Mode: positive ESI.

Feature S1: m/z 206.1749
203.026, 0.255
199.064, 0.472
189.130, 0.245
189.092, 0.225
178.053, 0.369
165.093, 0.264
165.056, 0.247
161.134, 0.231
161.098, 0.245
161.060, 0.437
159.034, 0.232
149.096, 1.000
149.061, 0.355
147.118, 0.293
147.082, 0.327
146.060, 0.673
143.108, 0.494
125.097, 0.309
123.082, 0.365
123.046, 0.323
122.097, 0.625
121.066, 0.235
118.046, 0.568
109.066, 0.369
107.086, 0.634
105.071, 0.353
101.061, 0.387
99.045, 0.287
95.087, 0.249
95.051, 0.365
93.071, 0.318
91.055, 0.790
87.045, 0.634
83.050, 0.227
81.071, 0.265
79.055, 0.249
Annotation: Tentative composition C10H24NO3+. Some main peaks are unassigned, so the spectrum may be mixed. RT = 53 s

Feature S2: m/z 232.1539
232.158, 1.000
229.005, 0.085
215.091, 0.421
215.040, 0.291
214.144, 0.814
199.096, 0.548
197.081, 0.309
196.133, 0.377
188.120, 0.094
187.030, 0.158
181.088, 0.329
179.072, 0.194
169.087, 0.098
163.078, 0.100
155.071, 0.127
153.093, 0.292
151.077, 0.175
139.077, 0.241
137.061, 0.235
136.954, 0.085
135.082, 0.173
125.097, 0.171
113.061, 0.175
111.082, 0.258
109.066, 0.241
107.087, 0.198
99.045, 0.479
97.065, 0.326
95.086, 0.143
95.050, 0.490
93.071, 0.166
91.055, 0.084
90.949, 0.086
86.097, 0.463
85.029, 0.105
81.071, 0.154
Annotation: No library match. Formula candidates: C11H22NO4+ (36% of fragment height). Top candidate: [M+H]+ of C11H21NO4. If C11H22NO4+: fragments: 214.144 C11H20NO3+, 196.133 C11H18NO2+, 155.071 C8H11O3+, 99.045 C5H7O2+, 97.065 C6H9O+, 95.086 C7H11+, 95.050 C6H7O+, 91.055 C7H7+, 86.097 C5H12N+, 85.029 C4H5O2+, 81.071 C6H9+. Losses from the precursor: H2O to 214.144, 2 H2O to 196.133, C6H10O4 to 86.097. RT = 53 s

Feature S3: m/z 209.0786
209.078, 0.485 C9H14NaO4+ (precursor)
205.041, 0.061
193.086, 0.054
192.068, 0.090
191.108, 0.045
187.028, 0.110
181.089, 0.101
181.050, 0.047
174.055, 0.464
167.070, 1.000 C9H11O3+ (H3NaO lost)
165.091, 0.048
151.114, 0.047
151.099, 0.066
151.075, 0.105 C9H11O2+ (H3NaO2 lost)
149.098, 0.048
149.060, 0.342 C9H9O2+ (H5NaO2 lost)
149.023, 0.426
147.046, 0.071
135.082, 0.062
123.081, 0.050 C8H11O+ (CH3NaO3 lost)
122.097, 0.042
121.103, 0.042
121.065, 0.084 C8H9O+ (CH5NaO3 lost)
118.048, 0.139
111.081, 0.044 C7H11O+ (C2H3NaO3 lost)
109.065, 0.086 C7H9O+ (C2H5NaO3 lost)
109.041, 0.050
107.086, 0.069 C8H11+ (CH3NaO4 lost)
105.034, 0.107 C7H5O+ (C2H9NaO3 lost)
99.045, 0.082 C5H7O2+ (C4H7NaO2 lost)
95.086, 0.055 C7H11+ (C2H3NaO4 lost)
95.050, 0.056 C6H7O+ (C3H7NaO3 lost)
93.070, 0.072 C7H9+ (C2H5NaO4 lost)
91.056, 0.053
89.060, 0.188 C4H9O2+ (C5H5NaO2 lost)
87.045, 0.049 C4H7O2+ (C5H7NaO2 lost)
Annotation: Ion C9H14NaO4+, likely [M+Na]+ of C9H14O4; structure open. Another ion of the same compound would help confirm this. RT = 54 s

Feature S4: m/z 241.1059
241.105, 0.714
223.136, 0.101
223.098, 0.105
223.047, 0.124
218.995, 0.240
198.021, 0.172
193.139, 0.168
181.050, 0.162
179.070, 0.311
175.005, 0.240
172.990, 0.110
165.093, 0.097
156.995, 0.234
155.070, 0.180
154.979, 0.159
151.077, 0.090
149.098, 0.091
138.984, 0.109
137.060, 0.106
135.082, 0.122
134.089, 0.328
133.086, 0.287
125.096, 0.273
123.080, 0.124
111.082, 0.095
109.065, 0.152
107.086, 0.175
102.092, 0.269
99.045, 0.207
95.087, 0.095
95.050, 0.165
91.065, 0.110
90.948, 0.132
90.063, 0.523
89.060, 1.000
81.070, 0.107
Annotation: Tentative composition C10H18NaO5+. RT = 57 s

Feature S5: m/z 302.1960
302.196, 0.708 C15H28NO5+ (precursor)
181.050, 0.062
165.055, 0.063 C9H9O3+ (C6H19NO2 lost)
151.039, 0.375 C8H7O3+ (C7H21NO2 lost)
147.044, 0.095 C9H7O2+ (C6H21NO3 lost)
139.039, 0.074 C7H7O3+ (C8H21NO2 lost)
137.060, 0.083 C8H9O2+ (C7H19NO3 lost)
128.107, 0.044 C7H14NO+ (C8H14O4 lost)
123.117, 0.283 C9H15+ (C6H13NO5 lost)
123.044, 0.155 C7H7O2+ (C8H21NO3 lost)
103.095, 0.060
102.092, 1.000 C5H12NO+
81.070, 0.061 C6H9+
Annotation: [M+H]+ of C15H27NO5, probably CC1(C)CC(OC(=O)CCC(=O)O)CC(C)(C)N1CCO. RT = 58 s.
Candidates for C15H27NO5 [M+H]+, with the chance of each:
- CC1(C)CC(OC(=O)CCC(=O)O)CC(C)(C)N1CCO, p=0.71
- none of these, p=0.29

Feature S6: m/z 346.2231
346.222, 0.517 C17H32NO6+ (precursor)
307.107, 0.055
295.107, 0.067
289.096, 0.053
277.096, 0.058
241.058, 0.046
237.064, 0.054
224.049, 0.051
223.044, 0.405
221.035, 0.051
215.037, 0.093
205.082, 0.073
203.023, 0.083
189.090, 0.075
169.000, 0.051
151.075, 0.391 C9H11O2+ (C8H21NO4 lost)
145.050, 0.072 C6H9O4+
144.066, 0.062 C6H10NO3+
143.107, 0.099 C8H15O2+
132.104, 0.043
128.109, 0.059
125.096, 0.150 C8H13O+
123.117, 0.172 C9H15+
107.086, 0.078 C8H11+
103.096, 0.050
102.092, 1.000 C5H12NO+
86.098, 0.046
85.029, 0.074 C4H5O2+
84.081, 0.067 C5H10N+
81.070, 0.067 C6H9+
Annotation: Tentative composition C17H32NO6+. A better scan would help confirm this. RT = 58 s.
Candidates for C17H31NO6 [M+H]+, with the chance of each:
- CC1(C)CC(OC(=O)CCC(=O)OCCO)CC(C)(C)N1CCO (in silico), p=0.09
- CC1(C)CC(OCCOC(=O)CCC(=O)O)CC(C)(C)N1CCO (in silico), p=0.03
- none of these, p=0.88

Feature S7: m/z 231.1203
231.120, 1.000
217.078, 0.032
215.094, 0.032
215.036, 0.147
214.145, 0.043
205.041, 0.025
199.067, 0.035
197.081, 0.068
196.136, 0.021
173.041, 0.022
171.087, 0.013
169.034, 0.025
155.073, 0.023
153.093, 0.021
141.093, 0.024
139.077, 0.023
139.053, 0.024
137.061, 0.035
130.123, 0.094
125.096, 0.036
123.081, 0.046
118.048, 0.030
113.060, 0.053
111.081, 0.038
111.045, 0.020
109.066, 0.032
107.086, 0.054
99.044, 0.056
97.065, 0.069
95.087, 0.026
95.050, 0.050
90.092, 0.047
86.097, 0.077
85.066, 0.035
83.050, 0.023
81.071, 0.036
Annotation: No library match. No formula scored well. Low-mass fragments fit 171.087 C6H11N4O2+, 107.086 C8H11+, 90.092 C4H12NO+, 86.097 C5H12N+. Often a marker: 86.097 (leucine or isoleucine immonium); isomers are possible. RT = 59 s

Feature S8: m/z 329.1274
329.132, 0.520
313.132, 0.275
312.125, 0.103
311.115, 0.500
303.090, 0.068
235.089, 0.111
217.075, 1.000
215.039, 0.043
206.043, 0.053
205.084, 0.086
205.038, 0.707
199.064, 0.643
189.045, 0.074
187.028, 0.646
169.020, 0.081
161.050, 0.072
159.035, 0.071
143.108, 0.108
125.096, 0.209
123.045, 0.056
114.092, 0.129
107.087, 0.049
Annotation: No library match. Formula candidates: C13H21N4O4S+ (70% of fragment height). Low-mass fragments fit 125.096 C8H13O+, 114.092 C6H12NO+. RT = 60 s

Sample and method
Source given for the study: environmental samples
Mass spectrometer: Q-Exactive
Preparation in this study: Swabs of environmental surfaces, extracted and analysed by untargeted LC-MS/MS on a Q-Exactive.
Material: environmental swab
Setting: human habitat
Project: MS Human Habitat Group 2
